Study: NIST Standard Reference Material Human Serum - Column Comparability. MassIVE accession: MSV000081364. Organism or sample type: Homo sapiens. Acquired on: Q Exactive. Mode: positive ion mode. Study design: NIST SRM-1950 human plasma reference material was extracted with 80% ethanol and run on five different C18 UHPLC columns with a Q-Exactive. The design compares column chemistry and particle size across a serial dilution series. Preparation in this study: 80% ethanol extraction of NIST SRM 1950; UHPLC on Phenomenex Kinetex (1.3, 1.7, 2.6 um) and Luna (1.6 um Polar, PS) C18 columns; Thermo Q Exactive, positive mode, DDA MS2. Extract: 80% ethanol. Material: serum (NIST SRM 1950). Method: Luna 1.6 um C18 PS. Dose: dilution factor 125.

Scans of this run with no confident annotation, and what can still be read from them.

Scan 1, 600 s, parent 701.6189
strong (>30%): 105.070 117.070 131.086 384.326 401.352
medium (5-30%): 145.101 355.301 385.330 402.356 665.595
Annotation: [M+H]+ of C44H80N2O4; a weak lead is CCCCCCC(O)CCCCCCCCCCC(=O)NCc1cccc(CNC(=O)CCCCCCCCCCC(O)CCCCCC)c1 or something close to it. Likely class: Fatty Acyls. Estimated probability 0.52.
Fragment ions: 105.070 C8H9+; 117.070 C9H9+; 131.086 C10H11+; 145.101 C11H13+; 355.301 C25H39O+; 384.326 C26H42NO+; 401.352 C26H45N2O+; 665.595 C44H77N2O2+
Structure candidates for C44H80N2O4 [M+H]+, most likely first: CCCCCCC(O)CCCCCCCCCCC(=O)NCc1cccc(CNC(=O)CCCCCCCCCCC(O)CCCCCC)c1: 0.52; none of these: 0.48

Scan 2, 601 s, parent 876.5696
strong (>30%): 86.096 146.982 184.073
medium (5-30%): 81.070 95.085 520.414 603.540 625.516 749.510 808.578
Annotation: No formula scored well. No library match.

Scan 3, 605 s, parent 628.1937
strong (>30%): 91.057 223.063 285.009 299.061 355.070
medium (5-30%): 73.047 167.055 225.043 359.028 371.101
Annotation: Reads as siloxane background ion. Estimated probability 0.95.

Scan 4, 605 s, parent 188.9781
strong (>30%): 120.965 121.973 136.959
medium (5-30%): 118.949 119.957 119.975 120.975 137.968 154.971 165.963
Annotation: Reads as inorganic or metal-containing ion. Estimated probability 0.80.

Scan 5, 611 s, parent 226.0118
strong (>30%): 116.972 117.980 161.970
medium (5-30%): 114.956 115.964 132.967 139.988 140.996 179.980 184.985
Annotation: Reads as inorganic or metal-containing ion. Estimated probability 0.80.

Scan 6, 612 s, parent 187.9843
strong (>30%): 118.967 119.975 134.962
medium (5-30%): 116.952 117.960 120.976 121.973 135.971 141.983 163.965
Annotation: Reads as inorganic or metal-containing ion. Estimated probability 0.80.

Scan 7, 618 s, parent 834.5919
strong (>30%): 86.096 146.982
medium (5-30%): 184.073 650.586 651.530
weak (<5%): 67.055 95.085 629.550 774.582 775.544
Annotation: Likely formula C46H86NO8P ([M+Na]+, ion C46H86NNaO8P+). Likely class: Glycerophospholipids. Estimated probability 0.80.
Fragment ions: 67.055 C5H7+; 86.096 C5H12N+; 95.085 C7H11+; 146.982 C2H5NaO4P+

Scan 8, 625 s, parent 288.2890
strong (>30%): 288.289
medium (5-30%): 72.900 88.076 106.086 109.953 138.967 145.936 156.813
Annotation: The ion is C17H38NO2+.

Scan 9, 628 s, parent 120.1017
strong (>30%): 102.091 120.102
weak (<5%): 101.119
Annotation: Likely formula C5H13NO2 ([M+H]+, ion C5H14NO2+). Estimated probability 0.86.
Fragment ions: 102.091 C5H12NO+; 120.102 C5H14NO2+ (precursor)

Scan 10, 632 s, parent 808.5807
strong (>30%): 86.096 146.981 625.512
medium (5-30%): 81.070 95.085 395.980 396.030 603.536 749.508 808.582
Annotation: Best ion formula, uncertain: C44H84NNaO8P+. Likely class: Glycerophospholipids. Estimated probability 0.77.
Fragment ions: 81.070 C6H9+; 86.096 C5H12N+; 95.085 C7H11+; 146.981 C2H5NaO4P+; 603.536 C39H71O4+; 749.508 C41H75NaO8P+; 808.582 C44H84NNaO8P+ (precursor)

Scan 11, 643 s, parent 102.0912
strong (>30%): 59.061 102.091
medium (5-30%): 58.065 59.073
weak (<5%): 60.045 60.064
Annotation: The ion is C5H12NO+.

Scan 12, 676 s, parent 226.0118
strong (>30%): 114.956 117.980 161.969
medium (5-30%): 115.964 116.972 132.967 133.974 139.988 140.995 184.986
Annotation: Reads as inorganic or metal-containing ion. Estimated probability 0.80.

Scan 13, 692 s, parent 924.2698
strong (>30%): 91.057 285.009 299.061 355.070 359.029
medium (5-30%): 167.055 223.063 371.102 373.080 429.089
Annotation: Reads as siloxane background ion. Estimated probability 0.95.

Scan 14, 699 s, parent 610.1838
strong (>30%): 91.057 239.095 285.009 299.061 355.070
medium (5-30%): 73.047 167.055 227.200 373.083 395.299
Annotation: Reads as siloxane background ion. Estimated probability 0.95.

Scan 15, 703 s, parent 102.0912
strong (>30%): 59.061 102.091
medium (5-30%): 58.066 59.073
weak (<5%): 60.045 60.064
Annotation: The ion is C5H12NO+.

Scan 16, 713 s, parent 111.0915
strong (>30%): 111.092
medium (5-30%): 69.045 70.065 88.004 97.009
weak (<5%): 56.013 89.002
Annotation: The ion is C6H11N2+.

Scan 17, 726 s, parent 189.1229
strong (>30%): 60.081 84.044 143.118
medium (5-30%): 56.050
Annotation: Likely formula C8H16N2O3 ([M+H]+, ion C8H17N2O3+). Likely class: Carboxylic acids and derivatives. Estimated probability 0.72.
Fragment ions: 56.050 C3H6N+; 60.081 C3H10N+; 84.044 C4H6NO+; 143.118 C7H15N2O+
Structure candidates for C8H16N2O3 [M+H]+, most likely first: CC(C)NC(=O)CCC(N)C(=O)O: 0.25; 2-amino-5-oxo-5-(propylamino)pentanoic acid, CCCNC(=O)CCC(N)C(=O)O: 0.12; DIBOA tetrahexose, C[N+](C)(C)C(CCC(N)=O)C(=O)[O-]: 0.06; none of these: 0.57

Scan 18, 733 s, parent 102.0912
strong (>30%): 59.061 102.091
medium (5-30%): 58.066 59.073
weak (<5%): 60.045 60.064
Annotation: The ion is C5H12NO+.

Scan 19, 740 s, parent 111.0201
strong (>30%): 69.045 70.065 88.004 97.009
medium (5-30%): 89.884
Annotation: No formula scored well. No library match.

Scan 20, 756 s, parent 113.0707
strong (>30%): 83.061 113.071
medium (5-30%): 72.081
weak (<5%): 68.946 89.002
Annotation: Likely formula C5H8N2O ([M+H]+, ion C5H9N2O+). Estimated probability 0.88.
Fragment ions: 83.061 C4H7N2+; 113.071 C5H9N2O+ (precursor)

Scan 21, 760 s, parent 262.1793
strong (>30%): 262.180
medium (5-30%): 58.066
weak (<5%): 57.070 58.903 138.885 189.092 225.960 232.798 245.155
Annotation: The ion is C16H24NO2+. A better scan would help confirm this. Estimated probability 0.96.
Fragment ions: 57.070 C4H9+; 58.066 C3H8N+; 189.092 C12H13O2+; 262.180 C16H24NO2+ (precursor)
Structure candidates for C16H25NO3 [M+H-H2O]+, most likely first: Axomadol, COc1cccc(C2(O)CC(O)CCC2CN(C)C)c1: 0.23; none of these: 0.77

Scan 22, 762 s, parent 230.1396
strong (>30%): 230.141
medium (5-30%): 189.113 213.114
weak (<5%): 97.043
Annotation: Best ion formula, uncertain: C12H16N5+. Estimated probability 0.86.
Fragment ions: 189.113 C10H13N4+; 213.114 C12H13N4+; 230.141 C12H16N5+ (precursor)

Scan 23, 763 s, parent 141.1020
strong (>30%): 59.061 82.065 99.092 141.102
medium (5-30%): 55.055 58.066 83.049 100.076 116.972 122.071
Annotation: Likely formula C7H12N2O ([M+H]+, ion C7H13N2O+). Estimated probability 0.82.
Fragment ions: 55.055 C4H7+; 58.066 C3H8N+; 59.061 C2H7N2+; 82.065 C5H8N+; 83.049 C5H7O+; 99.092 C5H11N2+; 100.076 C5H10NO+; 141.102 C7H13N2O+ (precursor)

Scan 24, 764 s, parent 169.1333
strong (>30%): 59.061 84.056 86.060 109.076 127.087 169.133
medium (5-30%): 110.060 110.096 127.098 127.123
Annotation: Likely formula C9H16N2O ([M+H]+, ion C9H17N2O+). Estimated probability 0.79.
Fragment ions: 59.061 C2H7N2+; 86.060 C4H8NO+; 109.076 C6H9N2+; 110.060 C6H8NO+; 110.096 C7H12N+; 127.087 C6H11N2O+; 127.123 C7H15N2+; 169.133 C9H17N2O+ (precursor)

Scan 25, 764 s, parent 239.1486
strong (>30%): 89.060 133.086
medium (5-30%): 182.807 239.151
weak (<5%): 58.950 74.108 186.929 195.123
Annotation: [M+H]+ of C10H22O6, probably pentaethylene glycol, OCCOCCOCCOCCOCCO. Likely class: Organooxygen compounds. Estimated probability 0.88.
Fragment ions: 89.060 C4H9O2+ from *CCOCCO; 133.086 C6H13O3+ from *CCOCCOCCO; 195.123 C8H19O5+; 239.151 C10H23O6+ (precursor)
Structure candidates for C10H22O6 [M+H]+, most likely first: pentaethylene glycol, OCCOCCOCCOCCOCCO: 0.88; none of these: 0.12

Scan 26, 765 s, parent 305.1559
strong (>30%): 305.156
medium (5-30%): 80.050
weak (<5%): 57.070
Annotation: The ion is C12H26NaO7+. This ion alone may not settle the call.

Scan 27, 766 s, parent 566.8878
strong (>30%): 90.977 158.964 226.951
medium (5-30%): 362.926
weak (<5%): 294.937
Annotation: Reads as inorganic or metal-containing ion. Estimated probability 0.80.

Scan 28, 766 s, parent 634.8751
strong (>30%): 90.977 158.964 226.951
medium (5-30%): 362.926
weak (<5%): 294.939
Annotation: Reads as inorganic or metal-containing ion. Estimated probability 0.80.

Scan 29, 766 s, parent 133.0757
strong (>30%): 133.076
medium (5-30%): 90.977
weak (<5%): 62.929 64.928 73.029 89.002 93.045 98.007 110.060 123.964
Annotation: Best ion formula, uncertain: C8H9N2+. This ion alone may not settle the call.

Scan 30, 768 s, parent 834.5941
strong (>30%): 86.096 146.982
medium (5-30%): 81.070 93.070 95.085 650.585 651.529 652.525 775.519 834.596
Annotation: Likely formula C46H86NO8P ([M+Na]+, ion C46H86NNaO8P+). Estimated probability 0.82.
Fragment ions: 81.070 C6H9+; 86.096 C5H12N+; 93.070 C7H9+; 95.085 C7H11+; 146.982 C2H5NaO4P+; 834.596 C46H86NNaO8P+ (precursor)

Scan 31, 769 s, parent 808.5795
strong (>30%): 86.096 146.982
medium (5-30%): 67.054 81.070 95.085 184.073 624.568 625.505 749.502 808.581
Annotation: Best ion formula, uncertain: C44H84NNaO8P+. Estimated probability 0.81.
Fragment ions: 67.054 C5H7+; 81.070 C6H9+; 86.096 C5H12N+; 95.085 C7H11+; 146.982 C2H5NaO4P+; 808.581 C44H84NNaO8P+ (precursor)

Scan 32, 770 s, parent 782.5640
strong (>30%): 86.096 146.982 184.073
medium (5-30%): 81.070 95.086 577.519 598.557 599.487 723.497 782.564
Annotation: Likely formula C42H82NO8P ([M+Na]+, ion C42H82NNaO8P+). Likely class: Glycerophospholipids. Estimated probability 0.73.
Fragment ions: 81.070 C6H9+; 86.096 C5H12N+; 95.086 C7H11+; 146.982 C2H5NaO4P+; 577.519 C37H69O4+; 598.557 C40H72NO2+; 782.564 C42H82NNaO8P+ (precursor)

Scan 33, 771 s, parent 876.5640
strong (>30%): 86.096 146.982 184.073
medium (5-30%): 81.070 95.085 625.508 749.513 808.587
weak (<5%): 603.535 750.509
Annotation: No formula scored well. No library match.

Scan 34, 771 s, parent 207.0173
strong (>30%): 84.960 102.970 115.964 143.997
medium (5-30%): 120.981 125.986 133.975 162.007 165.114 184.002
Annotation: Reads as inorganic or metal-containing ion. Estimated probability 0.80.
